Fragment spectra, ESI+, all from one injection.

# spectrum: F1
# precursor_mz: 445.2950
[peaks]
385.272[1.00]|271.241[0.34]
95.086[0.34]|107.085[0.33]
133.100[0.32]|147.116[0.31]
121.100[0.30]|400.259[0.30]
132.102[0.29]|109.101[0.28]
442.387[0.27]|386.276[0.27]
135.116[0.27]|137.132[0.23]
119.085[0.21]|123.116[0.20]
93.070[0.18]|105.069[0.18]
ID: Precursor loses C2H4O2 to 385.272. Fragments with one fitting formula: 119.085 C9H11+, 109.101 C8H13+, 107.085 C8H11+, 105.069 C8H9+, 95.086 C7H11+, 93.070 C7H9+. No formula scored well. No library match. Observed at 13.5 min.

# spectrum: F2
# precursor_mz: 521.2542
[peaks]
521.253[1.00] (precursor)|477.264[0.70] (C31H33N4O+ loss of CO2)
503.243[0.26] (C32H31N4O2+ loss of H2O)|478.267[0.24]
448.224[0.19] (C31H30NO2+ loss of CH3N3O)|504.246[0.09]
449.229[0.07]|462.240[0.05]
137.132[0.04]|479.271[0.04]
416.314[0.03]|95.086[0.03]
421.238[0.02]|488.219[0.02]
505.250[0.02]|463.244[0.02]
109.101[0.01]
ID: Tentative composition C32H33N4O3+. This scan alone may not settle the call. (p = 0.71). Observed at 13.5 min.

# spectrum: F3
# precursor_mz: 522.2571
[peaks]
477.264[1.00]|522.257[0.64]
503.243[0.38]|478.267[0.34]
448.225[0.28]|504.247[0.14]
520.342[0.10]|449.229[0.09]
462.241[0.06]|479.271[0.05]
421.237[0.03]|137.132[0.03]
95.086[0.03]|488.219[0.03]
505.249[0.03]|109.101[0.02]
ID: Candidate ion formulas, none certain: C25H42NNaO7P+ (88% of fragment height). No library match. Observed at 13.7 min.

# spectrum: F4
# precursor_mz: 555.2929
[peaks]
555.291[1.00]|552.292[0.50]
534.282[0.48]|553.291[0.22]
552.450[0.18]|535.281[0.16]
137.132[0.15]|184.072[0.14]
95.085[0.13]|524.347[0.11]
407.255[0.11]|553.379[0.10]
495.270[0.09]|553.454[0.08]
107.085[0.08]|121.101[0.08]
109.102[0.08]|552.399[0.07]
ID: Precursor loses C2H4O2 to 495.270. Fragments with one fitting formula: 109.102 C8H13+, 107.085 C8H11+, 95.085 C7H11+. No formula scored well. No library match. Observed at 13.7 min.

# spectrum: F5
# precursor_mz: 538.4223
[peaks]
538.421[1.00] (precursor)|104.107[0.92] (C5H14NO+)
184.072[0.49] (C5H15NO4P+)|121.064[0.20] (C8H9O+)
124.999[0.17] (C2H6O4P+)|109.101[0.13] (C8H13+)
95.085[0.13] (C7H11+)|137.132[0.12]
86.097[0.10] (C5H12N+)|266.104[0.09]
105.069[0.09] (C8H9+)|107.085[0.09] (C8H11+)
354.298[0.09]|121.101[0.08]
119.085[0.08] (C9H11+)|536.338[0.07]
81.070[0.07] (C6H9+)|93.070[0.06] (C7H9+)
ID: Tentatively the lipid LPC O-20:0 (C28H60NO6P, [M+H]+). (p = 0.51). Observed at 13.8 min.

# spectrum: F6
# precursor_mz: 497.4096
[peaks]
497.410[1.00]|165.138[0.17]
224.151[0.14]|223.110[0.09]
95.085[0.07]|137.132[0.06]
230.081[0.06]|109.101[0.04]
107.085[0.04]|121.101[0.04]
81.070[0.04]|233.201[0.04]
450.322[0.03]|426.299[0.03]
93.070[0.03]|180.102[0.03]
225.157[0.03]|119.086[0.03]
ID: Fragments with one fitting formula: 119.086 C9H11+, 109.101 C8H13+, 95.085 C7H11+, 93.070 C7H9+, 81.070 C6H9+. No formula scored well. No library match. Observed at 13.9 min.

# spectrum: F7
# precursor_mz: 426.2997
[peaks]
180.101[1.00] (C10H14NO2+)|134.096[0.90] (C9H12N+)
426.300[0.41] (precursor)|181.105[0.11]
135.099[0.10]|93.070[0.08] (C7H9+)
107.086[0.06] (C8H11+)|95.086[0.06] (C7H11+)
121.101[0.05]|97.065[0.05] (C6H9O+)
109.101[0.04] (C8H13+)|81.070[0.04] (C6H9+)
105.070[0.04]|135.116[0.04]
79.055[0.03]|398.305[0.03]
119.073[0.03]|91.054[0.03]
ID: C27H40NO3+; most likely C27H39NO3 as [M+H]+. No structure assigned. (p = 0.90). Observed at 13.9 min.
Possible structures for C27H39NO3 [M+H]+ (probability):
- Spongidepsin, C#CCCCC1CC(C)CCC(C)CC(C)C(=O)N(C)C(Cc2ccccc2)C(=O)O1 44%
- other 56%

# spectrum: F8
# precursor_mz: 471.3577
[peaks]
426.300[1.00] (C27H40NO3+ loss of C2H7N)|180.102[0.68] (C10H14NO2+)
134.096[0.65] (C9H12N+)|427.304[0.31]
181.105[0.07]|135.099[0.06]
95.086[0.05] (C7H11+)|107.086[0.05] (C8H11+)
93.070[0.05] (C7H9+)|109.101[0.04] (C8H13+)
428.308[0.04]|135.116[0.04]
121.101[0.04]|105.070[0.03]
81.070[0.03]|398.305[0.03]
97.065[0.03]|119.086[0.02]
ID: Tentative composition C29H47N2O3+. (p = 0.75). Observed at 13.9 min.

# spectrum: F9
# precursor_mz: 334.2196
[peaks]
334.220[1.00] (precursor)|124.022[0.12] (C6H6NS+)
138.037[0.08] (C7H8NS+)|125.029[0.07]
97.011[0.05] (C5H5S+)|185.132[0.05] (C14H17+)
206.100[0.05] (C12H16NS+)|255.210[0.04] (C19H27+ loss of CH5NOS)
201.163[0.04] (C15H21+)|133.101[0.03]
107.086[0.03] (C8H11+)|126.036[0.03] (C6H8NS+)
85.102[0.03] (C6H13+)|81.070[0.02] (C6H9+)
95.086[0.02] (C7H11+)|166.067[0.02] (C9H12NS+)
222.130[0.02] (C13H20NS+)|171.115[0.02] (C13H15+)
ID: Tentative composition C20H32NOS+. (p = 0.68). Observed at 13.9 min.

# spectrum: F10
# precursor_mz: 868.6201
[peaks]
426.300[1.00] (C27H40NO3+)|180.101[0.58] (C10H14NO2+)
427.303[0.29]|448.282[0.24]
134.096[0.19] (C9H12N+)|449.286[0.07]
181.105[0.06]|428.307[0.04]
ID: C54H82N3O6+; most likely C27H39NO3 as [2M+NH4]+. No structure assigned. Another ion of the same compound would help confirm this. (p = 0.82). Observed at 13.9 min.

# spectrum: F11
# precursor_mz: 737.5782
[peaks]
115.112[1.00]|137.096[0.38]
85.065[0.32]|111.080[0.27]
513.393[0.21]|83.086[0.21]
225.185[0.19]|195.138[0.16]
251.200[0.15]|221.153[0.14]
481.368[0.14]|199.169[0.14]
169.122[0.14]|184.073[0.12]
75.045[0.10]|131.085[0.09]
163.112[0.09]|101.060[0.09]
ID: Fragments with one fitting formula: 131.085 C10H11+, 85.065 C5H9O+, 83.086 C6H11+, 75.045 C3H7O2+. Candidate ion formulas, none certain: C39H82N2O8P+ (97% of fragment height). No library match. Observed at 14.0 min.

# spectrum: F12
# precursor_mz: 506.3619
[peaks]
506.363[1.00] (precursor)|121.065[0.41] (C8H9O+)
137.132[0.34]|95.086[0.33] (C7H11+)
503.354[0.15]|109.101[0.12] (C8H13+)
81.070[0.12] (C6H9+)|230.080[0.11] (C13H12NO3+)
107.085[0.10] (C8H11+)|504.353[0.10]
121.101[0.08]|231.084[0.08]
105.070[0.07] (C8H9+)|93.070[0.07] (C7H9+)
135.116[0.07]|123.117[0.06]
119.085[0.06] (C9H11+)|124.042[0.06]
ID: Tentative composition C33H48NO3+. (p = 0.80). Observed at 14.0 min.

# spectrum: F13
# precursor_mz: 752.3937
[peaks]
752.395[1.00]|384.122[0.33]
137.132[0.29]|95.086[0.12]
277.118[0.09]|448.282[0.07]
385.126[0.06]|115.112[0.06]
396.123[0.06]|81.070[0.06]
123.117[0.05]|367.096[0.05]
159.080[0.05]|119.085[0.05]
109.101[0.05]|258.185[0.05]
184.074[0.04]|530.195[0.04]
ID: Fragments with one fitting formula: 119.085 C9H11+, 109.101 C8H13+, 95.086 C7H11+, 81.070 C6H9+. No formula scored well. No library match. Observed at 14.0 min.

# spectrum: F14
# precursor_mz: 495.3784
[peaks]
450.321[1.00] (C26H44NO5+ loss of C2H7N)|390.300[0.46] (C24H40NO3+)
451.325[0.31]|95.086[0.16] (C7H11+)
109.101[0.13] (C8H13+)|121.101[0.11]
391.303[0.10]|107.086[0.10] (C8H11+)
247.242[0.10] (C18H31+)|137.132[0.09]
123.117[0.08]|135.117[0.08]
81.070[0.08] (C6H9+)|163.148[0.07] (C12H19+)
149.132[0.06] (C11H17+)|210.112[0.05] (C11H16NO3+)
191.179[0.05] (C14H23+)|177.163[0.05] (C13H21+)
ID: Tentative composition C28H51N2O5+. (p = 0.51). Observed at 14.0 min.

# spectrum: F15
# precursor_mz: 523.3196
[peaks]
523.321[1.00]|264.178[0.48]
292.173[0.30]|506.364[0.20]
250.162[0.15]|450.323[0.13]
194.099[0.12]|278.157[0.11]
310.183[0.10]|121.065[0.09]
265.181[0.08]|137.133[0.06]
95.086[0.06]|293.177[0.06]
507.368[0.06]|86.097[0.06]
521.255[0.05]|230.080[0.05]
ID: Fragments with one fitting formula: 95.086 C7H11+, 86.097 C5H12N+. No formula scored well. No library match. Observed at 14.1 min.

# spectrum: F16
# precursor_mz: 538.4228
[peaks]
538.424[1.00] (precursor)|104.107[0.93] (C5H14NO+)
184.073[0.42] (C5H15NO4P+)|125.000[0.18] (C2H6O4P+)
450.322[0.17]|86.097[0.12] (C5H12N+)
95.086[0.08] (C7H11+)|451.326[0.06]
166.062[0.05] (C5H13NO3P+)|109.101[0.05] (C8H13+)
137.132[0.05]|390.301[0.05]
105.111[0.05]|135.117[0.04]
81.070[0.04] (C6H9+)|107.086[0.04] (C8H11+)
121.101[0.04]|121.065[0.03]
ID: Tentatively the lipid LPC O-20:0 (C28H60NO6P, [M+H]+). (p = 0.66). Observed at 14.1 min.

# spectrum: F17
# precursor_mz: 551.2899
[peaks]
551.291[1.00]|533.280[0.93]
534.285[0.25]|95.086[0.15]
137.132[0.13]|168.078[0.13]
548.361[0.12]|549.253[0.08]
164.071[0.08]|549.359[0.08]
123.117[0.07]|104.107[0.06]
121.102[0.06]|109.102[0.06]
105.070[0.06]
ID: Precursor loses H2O to 533.280. Candidate ion formulas, none certain: C33H40N2NaO4+ (82% of fragment height); C35H39N2O4+ (82% of fragment height). Top candidate: [M+Na]+ of C33H40N2O4. Under C33H40N2NaO4+: fragments: 533.280 C33H38N2NaO3+, 168.078 C10H11NNa+, 164.071 C9H10NO2+, 109.102 C8H13+, 105.070 C8H9+, 104.107 C5H14NO+, 95.086 C7H11+. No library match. Observed at 14.2 min.

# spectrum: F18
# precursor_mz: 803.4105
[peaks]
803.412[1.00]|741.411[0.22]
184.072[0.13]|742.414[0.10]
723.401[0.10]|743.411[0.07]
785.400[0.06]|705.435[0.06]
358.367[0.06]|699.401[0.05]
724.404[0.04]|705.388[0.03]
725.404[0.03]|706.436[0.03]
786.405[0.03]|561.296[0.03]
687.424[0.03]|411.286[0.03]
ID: Precursor loses H2O to 785.400, H3PO4 to 705.435. No formula scored well. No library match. Observed at 14.2 min.

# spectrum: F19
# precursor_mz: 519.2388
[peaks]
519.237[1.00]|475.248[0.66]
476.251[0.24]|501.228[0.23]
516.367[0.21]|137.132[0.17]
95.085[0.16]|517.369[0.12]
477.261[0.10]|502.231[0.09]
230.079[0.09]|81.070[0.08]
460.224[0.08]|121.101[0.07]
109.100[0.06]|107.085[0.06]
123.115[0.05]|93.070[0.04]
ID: Precursor loses H2O to 501.228, CO2 to 475.248. Fragments with one fitting formula: 95.085 C7H11+, 93.070 C7H9+, 81.070 C6H9+. No formula scored well. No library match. Observed at 14.2 min.

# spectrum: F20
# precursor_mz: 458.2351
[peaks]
354.224[1.00]|398.214[0.88] (C24H32NO2S+ loss of C2H4O2)
456.404[0.42]|137.132[0.39]
95.085[0.39] (C7H11+)|399.216[0.25]
91.054[0.25] (C7H7+)|85.028[0.22] (C4H5O2+)
355.226[0.22]|81.070[0.22] (C6H9+)
109.101[0.19] (C8H13+)|107.085[0.19] (C8H11+)
121.100[0.16]|119.085[0.15] (C9H11+)
105.069[0.15] (C8H9+)|458.235[0.12] (precursor)
133.100[0.12]|132.028[0.12] (C4H6NO4+)
ID: Tentative composition C26H36NO4S+. (p = 0.56). Observed at 14.2 min.

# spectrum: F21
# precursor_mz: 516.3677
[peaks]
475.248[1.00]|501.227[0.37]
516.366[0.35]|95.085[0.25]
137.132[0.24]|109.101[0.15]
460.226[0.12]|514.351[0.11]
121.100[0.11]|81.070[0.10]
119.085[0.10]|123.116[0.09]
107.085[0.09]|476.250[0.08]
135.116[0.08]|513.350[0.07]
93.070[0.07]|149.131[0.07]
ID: Fragments with one fitting formula: 109.101 C8H13+, 95.085 C7H11+, 93.070 C7H9+, 81.070 C6H9+. No formula scored well. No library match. Observed at 14.2 min.

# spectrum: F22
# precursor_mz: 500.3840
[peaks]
500.383[1.00] (precursor)|137.132[0.44]
95.085[0.33] (C7H11+)|483.357[0.17] (C30H47N2O3+ loss of NH3)
81.070[0.16] (C6H9+)|230.080[0.09] (C13H12NO3+)
109.100[0.08] (C8H13+)|193.096[0.07] (C10H13N2O2+)
115.086[0.06] (C5H11N2O+)|484.358[0.06]
98.060[0.06] (C5H8NO+)|138.135[0.05]
121.101[0.05]|107.085[0.05] (C8H11+)
93.070[0.05] (C7H9+)|388.319[0.04] (C25H42NO2+)
123.116[0.04]|105.070[0.04] (C8H9+)
ID: C30H50N3O3+; most likely C30H49N3O3 as [M+H]+. No structure assigned. (p = 0.84). Observed at 14.2 min.

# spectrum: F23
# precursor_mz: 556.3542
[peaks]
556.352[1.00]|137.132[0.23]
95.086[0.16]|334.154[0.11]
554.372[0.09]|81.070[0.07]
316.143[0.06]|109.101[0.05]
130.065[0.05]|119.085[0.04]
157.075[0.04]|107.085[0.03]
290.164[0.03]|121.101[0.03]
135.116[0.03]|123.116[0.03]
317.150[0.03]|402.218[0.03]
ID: Fragments with one fitting formula: 109.101 C8H13+, 107.085 C8H11+, 95.086 C7H11+, 81.070 C6H9+. No formula scored well. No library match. Observed at 14.2 min.

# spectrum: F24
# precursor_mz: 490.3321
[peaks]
490.334[1.00] (precursor)|137.132[0.28]
105.037[0.28] (C4H9OS+)|95.086[0.23] (C7H11+)
140.034[0.21] (C6H6NO3+)|134.096[0.15] (C9H12N+)
81.070[0.14] (C6H9+)|472.307[0.14]
180.101[0.14] (C10H14NO2+)|109.101[0.12] (C8H13+)
123.117[0.12]|488.337[0.11]
301.252[0.10] (C21H33O+)|112.039[0.09] (C5H6NO2+)
136.075[0.09] (C8H10NO+)|135.116[0.09]
426.336[0.09]|119.085[0.09] (C9H11+)
ID: Tentative composition C29H48NO3S+. This scan alone may not settle the call. (p = 0.82). Observed at 14.3 min.

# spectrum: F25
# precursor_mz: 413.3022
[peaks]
413.302[1.00] (precursor)|383.330[0.15]
411.250[0.10]|119.085[0.10] (C9H11+)
146.117[0.09]|107.086[0.09] (C8H11+)
95.086[0.08] (C7H11+)|121.101[0.08]
133.101[0.08]|109.101[0.08] (C8H13+)
411.285[0.08]|105.070[0.07] (C8H9+)
159.116[0.06] (C12H15+)|145.101[0.06] (C11H13+)
93.070[0.06] (C7H9+)|123.116[0.06]
100.112[0.05]|81.070[0.05] (C6H9+)
ID: Composition C27H41O3+; not identified further. This scan alone may not settle the call. (p = 0.91). Observed at 14.3 min.

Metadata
Source: Tethya (sponge)
Method: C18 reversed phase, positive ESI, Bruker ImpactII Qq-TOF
Setting: Solomon Islands
Extract: dichloromethane-methanol (1:1)
Material: frozen sponge tissue
Study: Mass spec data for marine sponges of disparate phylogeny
